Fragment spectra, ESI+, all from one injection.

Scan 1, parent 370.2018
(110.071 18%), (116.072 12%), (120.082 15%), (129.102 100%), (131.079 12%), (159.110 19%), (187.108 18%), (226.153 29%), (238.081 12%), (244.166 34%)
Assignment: Small ions: 120.082 C8H10N+, 110.071 C5H8N3+. Commonly read as 110.071 (histidine immonium), though other structures fit. No formula scored well. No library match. Retention 2.5 min.

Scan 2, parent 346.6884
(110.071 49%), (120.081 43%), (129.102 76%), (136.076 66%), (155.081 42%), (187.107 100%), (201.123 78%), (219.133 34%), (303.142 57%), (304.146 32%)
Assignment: Small ions: 136.076 C8H10NO+, 120.081 C8H10N+, 110.071 C5H8N3+. Commonly read as 136.076 (tyrosine immonium), 120.081 (phenylalanine immonium), 110.071 (histidine immonium), though other structures fit. No formula scored well. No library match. Retention 2.8 min.

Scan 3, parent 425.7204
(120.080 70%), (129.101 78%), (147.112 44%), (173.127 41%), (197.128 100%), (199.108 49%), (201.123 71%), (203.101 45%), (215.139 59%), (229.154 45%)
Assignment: Small ions: 147.112 C6H15N2O2+, 120.080 C8H10N+. Commonly read as 120.080 (phenylalanine immonium), though other structures fit. No formula scored well. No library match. Retention 2.9 min.

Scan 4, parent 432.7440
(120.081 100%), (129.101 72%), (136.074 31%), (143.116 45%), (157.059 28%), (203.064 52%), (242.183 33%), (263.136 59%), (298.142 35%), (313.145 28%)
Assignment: Small ions: 120.081 C8H10N+. Commonly read as 120.081 (phenylalanine immonium), though other structures fit. No formula scored well. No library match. Retention 3.6 min.

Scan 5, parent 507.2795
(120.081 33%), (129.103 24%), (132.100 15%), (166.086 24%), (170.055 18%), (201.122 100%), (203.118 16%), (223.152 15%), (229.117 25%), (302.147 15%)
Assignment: Small ions: 170.055 C6H8N3O3+, 120.081 C8H10N+. Commonly read as 120.081 (phenylalanine immonium), though other structures fit. No formula scored well. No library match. Retention 4.0 min.

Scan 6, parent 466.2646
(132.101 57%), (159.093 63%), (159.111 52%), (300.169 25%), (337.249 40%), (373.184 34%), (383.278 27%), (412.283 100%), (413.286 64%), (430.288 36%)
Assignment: Losses from the precursor: HCl to 430.288. No formula scored well. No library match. Retention 4.2 min.

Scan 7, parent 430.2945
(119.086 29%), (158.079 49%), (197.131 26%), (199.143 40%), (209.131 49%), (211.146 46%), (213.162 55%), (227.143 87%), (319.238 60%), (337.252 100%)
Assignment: [M+H-2H2O]+ of C26H43NO6, probably glycocholic acid, CC(CCC(=O)NCC(=O)O)C1CCC2C3C(O)CC4CC(O)CCC4(C)C3CC(O)C12C. Retention 4.7 min.

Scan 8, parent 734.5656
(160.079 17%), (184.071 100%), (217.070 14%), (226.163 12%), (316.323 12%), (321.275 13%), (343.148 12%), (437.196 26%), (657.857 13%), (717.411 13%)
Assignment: Best ion formula, uncertain: C40H81NO8P+. Some main peaks are unassigned, so the spectrum may be mixed. Retention 5.6 min.

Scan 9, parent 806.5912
(184.073 100%), (185.077 10%), (186.079 7%), (337.283 7%), (339.293 4%), (361.270 12%), (362.294 4%), (363.289 6%) C23H39O3+, (389.305 6%) C25H41O3+, (480.507 4%)
Assignment: Probably PC 35:1;O2, C43H84NO10P, as [M+H]+. Retention 8.3 min.

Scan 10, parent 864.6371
(184.069 19%), (264.268 27%) C18H34N+, (494.560 16%), (495.563 27%), (520.507 31%) C34H66NO2+, (521.507 12%), (522.523 48%) C34H68NO2+, (523.525 18%), (540.532 100%) C34H70NO3+, (541.533 46%)
Assignment: Likely formula C46H89NO13 ([M+H]+, ion C46H90NO13+). Retention 9.8 min.

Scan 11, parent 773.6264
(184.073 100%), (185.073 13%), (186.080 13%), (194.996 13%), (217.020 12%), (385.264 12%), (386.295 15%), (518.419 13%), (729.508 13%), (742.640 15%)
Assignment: A weak lead: PC O-36:2, C44H86NO7P, [M+H]+. The selected precursor is its M+1 isotope peak. Retention 10.6 min.

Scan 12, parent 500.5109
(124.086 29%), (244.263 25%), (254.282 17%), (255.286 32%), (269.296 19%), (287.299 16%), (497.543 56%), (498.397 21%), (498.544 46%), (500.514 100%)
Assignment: Small ions: 124.086 C6H10N3+. No formula scored well. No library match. Retention 10.9 min.

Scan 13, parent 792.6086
(146.981 4%), (184.073 100%), (185.075 10%), (605.547 14%) C39H73O4+ (C4H14NO5P lost), (606.552 7%), (725.552 4%), (734.572 4%), (735.544 4%), (789.613 4%)
Assignment: A weak lead: PS O-37:0, C43H86NO9P, [M+H]+. Retention 13.2 min.

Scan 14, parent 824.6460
(138.053 5%) C5H9NNaO2+, (184.072 100%), (185.076 11%), (186.075 5%), (264.271 7%), (558.712 5%), (630.673 5%), (726.532 7%), (756.549 5%), (822.642 11%)
Assignment: Best ion formula, uncertain: C46H92NNaO7P+. Another ion of the same compound would help confirm this. Retention 13.3 min.

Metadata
Study organism: Pseudomonas aeruginosa group
Mass spectrometer: maXis
Run details: health: cystic fibrosis; material: sputum (uncultured)
Dataset: WinCF pH Experiments
